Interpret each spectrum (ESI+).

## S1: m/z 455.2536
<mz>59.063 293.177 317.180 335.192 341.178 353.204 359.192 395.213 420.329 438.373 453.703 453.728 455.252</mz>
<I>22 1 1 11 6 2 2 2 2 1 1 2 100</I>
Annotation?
Best ion formula, uncertain: C26H35N2O5+. This ion alone may not settle the call. Elutes at 56 s.

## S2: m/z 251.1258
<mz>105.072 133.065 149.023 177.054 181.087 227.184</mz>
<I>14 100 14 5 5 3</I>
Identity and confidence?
Best ion formula, uncertain: C14H19O4+. This scan alone may not settle the call. (p = 0.69). Elutes at 58 s.
Chance of each structure for C14H18O4 [M+H]+: 2-methylpropanoyloxymethyl 4-ethylbenzoate, CCc1ccc(C(=O)OCOC(=O)C(C)C)cc1, p=10%; something else, p=90%
Peak formulas, by exact mass: m/z 133.065 C9H9O+ (loss of C5H10O3); m/z 149.023 C8H5O3+ (loss of C6H14O); m/z 181.087 C10H13O3+ (loss of C4H6O)

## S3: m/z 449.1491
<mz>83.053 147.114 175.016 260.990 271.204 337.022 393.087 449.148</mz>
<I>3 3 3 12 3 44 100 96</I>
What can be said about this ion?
Best ion formula, uncertain: C19H31O8P2+. This scan alone may not settle the call. (p = 0.69). Elutes at 59 s.
Chance of each structure for C19H30O8P2 [M+H]+: CC(C)(C)c1ccc(OP2(=O)OCC3(COP(=O)(O)OC3)CO2)c(C(C)(C)C)c1, p=32%; something else, p=68%
Peak formulas, by exact mass: m/z 393.087 C15H23O8P2+ (loss of C4H8); m/z 449.148 C19H31O8P2+ (precursor)

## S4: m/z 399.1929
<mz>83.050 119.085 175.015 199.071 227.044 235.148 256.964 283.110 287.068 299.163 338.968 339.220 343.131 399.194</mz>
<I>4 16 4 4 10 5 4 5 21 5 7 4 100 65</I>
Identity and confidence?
Mass differences fit C4H8 to 343.131. By mass alone: 119.085 C9H11+. Elutes at 56 s.

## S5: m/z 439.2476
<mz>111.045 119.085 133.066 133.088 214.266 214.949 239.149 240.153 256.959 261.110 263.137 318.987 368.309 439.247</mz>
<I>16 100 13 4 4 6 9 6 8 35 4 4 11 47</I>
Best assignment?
Best ion formula, uncertain: C27H35O5+. This scan alone may not settle the call. (p = 0.69). Elutes at 59 s.
Peak formulas, by exact mass: m/z 111.045 C6H7O2+; m/z 119.085 C9H11+; m/z 439.247 C27H35O5+ (precursor)

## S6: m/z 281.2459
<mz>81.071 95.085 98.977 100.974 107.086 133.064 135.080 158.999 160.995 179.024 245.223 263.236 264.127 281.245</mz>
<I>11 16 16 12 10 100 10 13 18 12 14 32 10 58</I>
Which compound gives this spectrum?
Mass differences fit H2O to 263.236. By mass alone: 95.085 C7H11+. Elutes at 58 s.

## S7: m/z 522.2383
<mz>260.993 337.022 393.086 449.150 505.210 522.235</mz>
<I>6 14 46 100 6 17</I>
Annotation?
Ranked ion formulas (unconfirmed): C23H40NO10S+ (100% of fragment height). Elutes at 53 s.

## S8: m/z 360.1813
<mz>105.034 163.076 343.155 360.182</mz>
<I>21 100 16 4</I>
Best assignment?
Tentatively Di(propylene glycol) dibenzoate, CC(COCC(C)OC(=O)c1ccccc1)OC(=O)c1ccccc1 or a related isomer (C20H22O5, [M+NH4]+). (p = 0.58). Elutes at 59 s.
Chance of each structure for C20H22O5 [M+NH4]+: Di(propylene glycol) dibenzoate, CC(COCC(C)OC(=O)c1ccccc1)OC(=O)c1ccccc1, p=40%; 3-(3-benzoyloxypropoxy)propyl benzoate, O=C(OCCCOCCCOC(=O)c1ccccc1)c1ccccc1, p=8%; 2-(2-benzoyloxypropoxy)propyl benzoate, CC(COC(=O)c1ccccc1)OCC(C)OC(=O)c1ccccc1, p=4%; 2-(1-benzoyloxypropan-2-yloxy)propyl benzoate, CC(COC(=O)c1ccccc1)OC(C)COC(=O)c1ccccc1, p=3%; something else, p=45%
Peak formulas, by exact mass: m/z 105.034 C7H5O+; m/z 163.076 C10H11O2+ (loss of C10H15NO3); m/z 343.155 C20H23O5+ (loss of NH3); m/z 360.182 C20H26NO5+ (precursor)

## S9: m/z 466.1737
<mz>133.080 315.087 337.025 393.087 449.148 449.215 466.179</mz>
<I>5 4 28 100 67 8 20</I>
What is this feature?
Ranked ion formulas (unconfirmed): C23H33ClN3OS2+ (83% of fragment height). Mass differences fit NH3 to 449.148. Elutes at 53 s.

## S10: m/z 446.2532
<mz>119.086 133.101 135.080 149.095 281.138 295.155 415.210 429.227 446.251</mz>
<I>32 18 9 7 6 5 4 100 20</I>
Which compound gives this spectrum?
Mass differences fit NH3 to 429.227. By mass alone: 133.101 C10H13+, 119.086 C9H11+. Elutes at 51 s.

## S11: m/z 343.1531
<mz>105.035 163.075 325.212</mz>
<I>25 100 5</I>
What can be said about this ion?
Tentatively Di(propylene glycol) dibenzoate, CC(COCC(C)OC(=O)c1ccccc1)OC(=O)c1ccccc1 (C20H22O5, [M+H]+). Class: Benzene and substituted derivatives. (p = 0.68). Elutes at 58 s.
Chance of each structure for C20H22O5 [M+H]+: Di(propylene glycol) dibenzoate, CC(COCC(C)OC(=O)c1ccccc1)OC(=O)c1ccccc1, p=68%; 2-(2-benzoyloxypropoxy)propyl benzoate, CC(COC(=O)c1ccccc1)OCC(C)OC(=O)c1ccccc1, p=9%; 3-(3-benzoyloxypropoxy)propyl benzoate, O=C(OCCCOCCCOC(=O)c1ccccc1)c1ccccc1, p=8%; 2-(1-benzoyloxypropan-2-yloxy)propyl benzoate, CC(COC(=O)c1ccccc1)OC(C)COC(=O)c1ccccc1, p=8%; something else, p=7%
Peak formulas, by exact mass: m/z 105.035 C7H5O+; m/z 163.075 C10H11O2+ (loss of C10H12O3)

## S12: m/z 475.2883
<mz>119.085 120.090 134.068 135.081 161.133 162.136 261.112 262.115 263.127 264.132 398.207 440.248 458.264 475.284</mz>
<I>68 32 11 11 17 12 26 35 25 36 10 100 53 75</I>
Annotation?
Mass differences fit NH3 to 458.264. By mass alone: 161.133 C12H17+, 119.085 C9H11+. Elutes at 59 s.

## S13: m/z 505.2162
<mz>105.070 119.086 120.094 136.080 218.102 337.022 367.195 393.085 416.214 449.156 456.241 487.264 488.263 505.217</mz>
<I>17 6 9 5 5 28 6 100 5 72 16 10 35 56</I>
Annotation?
Mass differences fit C4H8 to 449.156. By mass alone: 119.086 C9H11+, 105.070 C8H9+. Elutes at 59 s.

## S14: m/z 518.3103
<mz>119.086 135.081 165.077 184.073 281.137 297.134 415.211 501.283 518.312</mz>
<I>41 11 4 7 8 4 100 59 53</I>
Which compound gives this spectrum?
Ranked ion formulas (unconfirmed): C27H45NNaO7+ (80% of fragment height). By mass alone: 135.081 C9H11O+, 119.086 C9H11+. Elutes at 52 s.

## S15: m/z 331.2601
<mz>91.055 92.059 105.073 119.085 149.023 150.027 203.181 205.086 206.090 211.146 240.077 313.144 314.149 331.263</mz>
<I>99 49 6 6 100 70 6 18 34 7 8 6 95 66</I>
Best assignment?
By mass alone: 91.055 C7H7+. Commonly read as 91.055 (benzyl or tropylium), though other structures fit. Elutes at 61 s.

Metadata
Organism: Rattus norvegicus
Run details: treatment: caloric restriction 40%; material: plasma; genotype: low capacity runner; time: 52 weeks of diet; method: reversed phase LC-QTOF; feeding state: Fed
Data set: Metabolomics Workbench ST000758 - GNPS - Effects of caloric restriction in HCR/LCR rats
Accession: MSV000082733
